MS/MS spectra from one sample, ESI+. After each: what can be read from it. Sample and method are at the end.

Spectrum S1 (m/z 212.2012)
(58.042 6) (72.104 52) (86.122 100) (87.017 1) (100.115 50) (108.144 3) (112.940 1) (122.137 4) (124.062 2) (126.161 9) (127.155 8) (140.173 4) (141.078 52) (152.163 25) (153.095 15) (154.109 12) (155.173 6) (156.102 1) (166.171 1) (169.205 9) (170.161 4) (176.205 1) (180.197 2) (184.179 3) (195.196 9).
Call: Ion formula probably C13H26NO+. Some main peaks are unassigned, so the spectrum may be mixed. Retention time: 27.7 min.

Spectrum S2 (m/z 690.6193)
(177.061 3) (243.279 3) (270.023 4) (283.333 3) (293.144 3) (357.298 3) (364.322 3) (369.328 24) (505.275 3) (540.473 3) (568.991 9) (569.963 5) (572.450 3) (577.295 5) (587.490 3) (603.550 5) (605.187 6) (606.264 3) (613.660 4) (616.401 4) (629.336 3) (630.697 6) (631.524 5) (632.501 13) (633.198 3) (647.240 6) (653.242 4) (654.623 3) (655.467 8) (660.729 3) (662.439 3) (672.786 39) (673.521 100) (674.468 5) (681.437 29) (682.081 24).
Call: Ion formula probably C47H80NO2+. A better scan would help confirm this. Some main peaks are unassigned, so the spectrum may be mixed. Retention time: 28.2 min.

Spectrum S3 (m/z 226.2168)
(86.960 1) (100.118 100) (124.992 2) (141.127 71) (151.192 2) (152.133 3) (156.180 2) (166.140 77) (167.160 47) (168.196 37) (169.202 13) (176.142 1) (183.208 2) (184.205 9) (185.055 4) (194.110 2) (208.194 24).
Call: Ion formula probably C14H28NO+. A better scan would help confirm this. Some main peaks are unassigned, so the spectrum may be mixed. Retention time: 27.7 min.

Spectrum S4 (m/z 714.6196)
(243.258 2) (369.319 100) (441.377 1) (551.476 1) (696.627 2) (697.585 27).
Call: Ion formula probably C49H80NO2+. A better scan would help confirm this. Some main peaks are unassigned, so the spectrum may be mixed. Retention time: 27.8 min.

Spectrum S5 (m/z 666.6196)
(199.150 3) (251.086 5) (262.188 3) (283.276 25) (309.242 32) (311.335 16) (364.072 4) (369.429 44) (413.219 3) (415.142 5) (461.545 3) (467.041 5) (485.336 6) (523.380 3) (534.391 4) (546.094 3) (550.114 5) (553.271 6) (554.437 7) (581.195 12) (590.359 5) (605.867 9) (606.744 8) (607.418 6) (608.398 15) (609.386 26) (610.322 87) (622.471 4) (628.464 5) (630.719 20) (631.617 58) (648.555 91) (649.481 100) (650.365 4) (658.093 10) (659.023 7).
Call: Ion formula C45H80NO2+; adduct and structure open. A better scan would help confirm this. Some main peaks are unassigned, so the spectrum may be mixed. Retention time: 28.5 min.

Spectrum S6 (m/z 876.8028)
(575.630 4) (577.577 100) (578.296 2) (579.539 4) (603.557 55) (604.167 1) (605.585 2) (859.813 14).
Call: Ion formula C55H106NO6+; adduct and structure open. A better scan would help confirm this. Retention time: 28.0 min.

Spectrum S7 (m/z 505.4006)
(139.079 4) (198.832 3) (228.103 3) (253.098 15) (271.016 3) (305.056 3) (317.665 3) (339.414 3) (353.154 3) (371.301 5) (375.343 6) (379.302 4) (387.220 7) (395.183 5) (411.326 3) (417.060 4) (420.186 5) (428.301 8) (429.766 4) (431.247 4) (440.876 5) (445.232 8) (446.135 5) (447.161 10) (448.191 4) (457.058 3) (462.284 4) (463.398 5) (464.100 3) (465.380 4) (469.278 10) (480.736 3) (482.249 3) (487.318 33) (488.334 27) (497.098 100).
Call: Ion formula probably C30H53N2O4+. A better scan would help confirm this. Some main peaks are unassigned, so the spectrum may be mixed. Retention time: 27.7 min.

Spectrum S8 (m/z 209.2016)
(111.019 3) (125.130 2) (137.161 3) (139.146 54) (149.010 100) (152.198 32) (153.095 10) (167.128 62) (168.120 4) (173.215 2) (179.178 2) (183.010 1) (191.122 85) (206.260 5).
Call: Ion formula C13H25N2+; adduct and structure open. A better scan would help confirm this. Some main peaks are unassigned, so the spectrum may be mixed. Retention time: 28.4 min.

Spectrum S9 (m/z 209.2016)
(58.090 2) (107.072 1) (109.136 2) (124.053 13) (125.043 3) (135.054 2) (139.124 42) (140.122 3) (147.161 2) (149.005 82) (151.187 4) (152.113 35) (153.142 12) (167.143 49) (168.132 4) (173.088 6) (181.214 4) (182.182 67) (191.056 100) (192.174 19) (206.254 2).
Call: Ion formula C13H25N2+; adduct and structure open. A better scan would help confirm this. Some main peaks are unassigned, so the spectrum may be mixed. Retention time: 27.4 min.

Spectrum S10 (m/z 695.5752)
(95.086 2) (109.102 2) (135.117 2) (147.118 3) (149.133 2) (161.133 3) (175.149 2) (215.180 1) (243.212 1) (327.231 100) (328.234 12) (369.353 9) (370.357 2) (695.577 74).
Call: Likely the lipid CE 20:4 (C47H76O2, [M+Na]+). Retention time: 28.0 min.
Fragment ions: 695.577 C47H76NaO2+ (precursor); 369.353 C27H45+; 327.231 C20H32NaO2+

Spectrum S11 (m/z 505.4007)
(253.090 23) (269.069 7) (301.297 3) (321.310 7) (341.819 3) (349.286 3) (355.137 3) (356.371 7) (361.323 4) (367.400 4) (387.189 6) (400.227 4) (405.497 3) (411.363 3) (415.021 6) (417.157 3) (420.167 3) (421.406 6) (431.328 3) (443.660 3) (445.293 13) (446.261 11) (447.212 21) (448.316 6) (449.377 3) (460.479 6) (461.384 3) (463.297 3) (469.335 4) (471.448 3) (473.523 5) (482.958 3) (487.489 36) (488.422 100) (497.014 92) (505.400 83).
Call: Ion formula probably C30H53N2O4+. A better scan would help confirm this. Some main peaks are unassigned, so the spectrum may be mixed. Retention time: 27.2 min.

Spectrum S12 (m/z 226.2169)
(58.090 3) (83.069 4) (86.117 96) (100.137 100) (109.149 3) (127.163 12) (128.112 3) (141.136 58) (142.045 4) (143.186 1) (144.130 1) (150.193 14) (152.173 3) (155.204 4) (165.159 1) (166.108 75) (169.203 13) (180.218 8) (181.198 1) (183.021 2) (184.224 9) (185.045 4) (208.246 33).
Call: Ion formula probably C14H28NO+. A better scan would help confirm this. Some main peaks are unassigned, so the spectrum may be mixed. Retention time: 28.5 min.

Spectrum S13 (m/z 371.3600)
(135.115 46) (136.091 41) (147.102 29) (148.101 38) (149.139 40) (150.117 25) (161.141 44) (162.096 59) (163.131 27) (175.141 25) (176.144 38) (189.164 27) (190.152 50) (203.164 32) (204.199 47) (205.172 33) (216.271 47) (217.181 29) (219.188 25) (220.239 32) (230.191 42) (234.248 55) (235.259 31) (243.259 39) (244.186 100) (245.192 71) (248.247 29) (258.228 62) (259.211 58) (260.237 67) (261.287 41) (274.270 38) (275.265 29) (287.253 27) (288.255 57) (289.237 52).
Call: Fragments with one fitting formula: 161.141 C6H17N4O+, 147.102 C7H15O3+. Retention time: 28.1 min.

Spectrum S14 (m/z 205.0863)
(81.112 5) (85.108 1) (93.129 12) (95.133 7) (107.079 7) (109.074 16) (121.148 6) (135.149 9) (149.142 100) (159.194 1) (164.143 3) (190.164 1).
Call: Ion formula C12H13O3+; adduct and structure open. A better scan would help confirm this. Some main peaks are unassigned, so the spectrum may be mixed. Retention time: 28.3 min.

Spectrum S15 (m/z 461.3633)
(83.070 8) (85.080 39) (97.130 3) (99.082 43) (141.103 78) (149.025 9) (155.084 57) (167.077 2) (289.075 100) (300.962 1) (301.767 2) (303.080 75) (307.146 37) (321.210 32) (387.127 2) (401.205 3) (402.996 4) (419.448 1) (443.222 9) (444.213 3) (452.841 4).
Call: Ion formula C29H49O4+; adduct and structure open. A better scan would help confirm this. Some main peaks are unassigned, so the spectrum may be mixed. Retention time: 27.6 min.

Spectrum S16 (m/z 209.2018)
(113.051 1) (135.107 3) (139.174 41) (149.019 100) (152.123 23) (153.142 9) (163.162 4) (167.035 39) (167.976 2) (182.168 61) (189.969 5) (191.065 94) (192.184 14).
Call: Ion formula C13H25N2+; adduct and structure open. A better scan would help confirm this. Some main peaks are unassigned, so the spectrum may be mixed. Retention time: 27.9 min.

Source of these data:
Organism: Homo sapiens
Instrument: LTQ Velos ETD
Preparation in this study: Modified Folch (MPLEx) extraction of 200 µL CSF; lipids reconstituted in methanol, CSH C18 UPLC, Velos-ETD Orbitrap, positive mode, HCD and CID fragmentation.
Material: cerebrospinal fluid
Method: lipidomics LC-MS/MS positive mode
Clinical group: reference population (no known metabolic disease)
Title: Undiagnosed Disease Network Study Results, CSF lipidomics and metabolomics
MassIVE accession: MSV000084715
